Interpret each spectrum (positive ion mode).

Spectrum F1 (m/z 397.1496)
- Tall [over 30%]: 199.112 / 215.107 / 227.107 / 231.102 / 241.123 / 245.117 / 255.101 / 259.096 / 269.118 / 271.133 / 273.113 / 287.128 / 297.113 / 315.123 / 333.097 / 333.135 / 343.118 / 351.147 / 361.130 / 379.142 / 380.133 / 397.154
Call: Losses from the precursor: 3 H2O to 343.118. Retention 3.9 min.

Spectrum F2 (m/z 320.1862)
- Tall [over 30%]: 320.186 [C18H26NO4+ (precursor)]
- Medium [5 to 30%]: 302.176 [C18H24NO3+]
- Short [up to 5%]: 96.081 [C6H10N+] / 109.065 [C7H9O+] / 123.080 / 230.119 / 232.134 [C14H18NO2+] / 239.092 / 256.131 / 260.130 / 260.165 [C16H22NO2+] / 274.106 / 274.146 / 274.181 [C17H24NO2+] / 276.197 / 284.129 / 284.166 / 292.155 [C16H22NO4+] / 302.103 / 302.141 / 302.212 / 303.134
Call: Best ion formula, uncertain: C18H26NO4+. Retention 3.9 min.

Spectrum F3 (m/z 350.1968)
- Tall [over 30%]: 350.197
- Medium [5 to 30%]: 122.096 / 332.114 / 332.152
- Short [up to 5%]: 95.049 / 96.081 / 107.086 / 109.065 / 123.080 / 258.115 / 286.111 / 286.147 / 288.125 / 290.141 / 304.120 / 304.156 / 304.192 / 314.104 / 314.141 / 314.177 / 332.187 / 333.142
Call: Losses from the precursor: 2 H2O to 314.177, CH2O2 to 304.192, C2H6O to 304.156. Small ions: 122.096 C8H12N+, 109.065 C7H9O+, 107.086 C8H11+, 96.081 C6H10N+, 95.049 C6H7O+. Retention 3.9 min.

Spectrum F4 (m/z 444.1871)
- Tall [over 30%]: 299.128 [C18H19O4+] / 317.139 [C18H21O5+] / 327.123 [C19H19O5+] / 345.134 [C19H21O6+] / 363.107 [C18H19O8+] / 363.145 [C19H23O7+] / 373.128 [C20H21O7+] / 381.113 / 391.140 / 409.110 / 409.155 / 427.170 / 444.181 [C20H30NO10+ (precursor)]
- Medium [5 to 30%]: 257.118 / 271.131 / 285.113 [C17H17O4+] / 303.123 [C17H19O5+] / 317.102 [C17H17O6+] / 345.097 [C18H17O7+] / 349.128 [C18H21O7+] / 381.161 / 391.101
Call: Ion C20H30NO10+, likely [M+NH4]+ of C20H26O10; structure open. Retention 4.0 min.

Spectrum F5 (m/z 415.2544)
- Tall [over 30%]: 89.060 [C4H9O2+] / 133.086 [C6H13O3+]
- Medium [5 to 30%]: 87.044 [C4H7O2+] / 109.065 [C7H9O+] / 125.060 [C7H9O2+] / 173.096 [C12H13O+] / 177.113 [C8H17O4+] / 201.091 [C13H13O2+] / 215.107 [C14H15O2+] / 273.113 / 287.128 / 315.123 / 333.134 / 334.135 / 351.104 / 361.129 / 362.131 / 379.142 / 380.142 / 398.152
- Short [up to 5%]: 123.080 / 219.101 [C13H15O3+]
Call: Tentatively Nonaethylene glycol, OCCOCCOCCOCCOCCOCCOCCOCCOCCO or a related isomer (C18H38O10, [M+H]+). This ion alone may not settle the call. Retention 3.9 min.

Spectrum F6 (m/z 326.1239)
- Tall [over 30%]: 206.081 [C11H12NO3+] / 248.092 [C13H14NO4+] / 266.103 [C13H16NO5+]
- Medium [5 to 30%]: 119.086 [C9H11+] / 162.091 [C10H12NO+] / 244.170 / 258.134 / 262.109 / 280.119 / 290.104 / 290.176 / 291.124 / 308.114 [C15H18NO6+] / 308.151 / 308.187 / 309.136 / 326.125 [C15H20NO7+ (precursor)]
- Short [up to 5%]: 216.102 [C13H14NO2+] / 234.112 [C13H16NO3+] / 245.118 / 258.207 / 290.140
Call: Tentatively O=C(O)CCCC(NC(Cc1ccc(O)cc1)C(=O)O)C(=O)O or a related isomer (C15H19NO7, [M+H]+). Retention 3.9 min.
Structure candidates for C15H19NO7 [M+H]+, most likely first: O=C(O)CCCC(NC(Cc1ccc(O)cc1)C(=O)O)C(=O)O 0.29; CC(=O)OC(C)C(NC(Cc1ccc(O)cc1)C(=O)O)C(=O)O 0.18; none of these 0.53

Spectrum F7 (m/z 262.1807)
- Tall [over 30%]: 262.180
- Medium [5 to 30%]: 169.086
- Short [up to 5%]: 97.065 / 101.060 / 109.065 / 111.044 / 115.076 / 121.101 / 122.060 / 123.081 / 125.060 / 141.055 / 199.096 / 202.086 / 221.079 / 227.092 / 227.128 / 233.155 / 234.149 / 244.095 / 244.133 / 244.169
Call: Best ion formula, uncertain: C16H24NO2+. Retention 3.8 min.

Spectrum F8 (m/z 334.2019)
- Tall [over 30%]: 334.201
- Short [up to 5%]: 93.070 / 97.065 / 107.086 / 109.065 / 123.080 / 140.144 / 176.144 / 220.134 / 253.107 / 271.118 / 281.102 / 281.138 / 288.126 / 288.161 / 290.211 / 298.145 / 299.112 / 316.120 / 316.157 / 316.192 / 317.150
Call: Ion C19H28NO4+, likely [M+H]+ of C19H27NO4; structure open. Retention 3.9 min.

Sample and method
Source given for the study: environmental samples
MS platform: Q Exactive
Preparation in this study: DOM solid-phase extracted on PPL cartridges, eluted with methanol; LC-MS on Q Exactive.
Sample metadata: setting: water depth 900 m; extract: PPL solid-phase extraction, methanol; material: seawater dissolved organic matter (PPL extract)
Title: DOM - Patagonia Fjord
MassIVE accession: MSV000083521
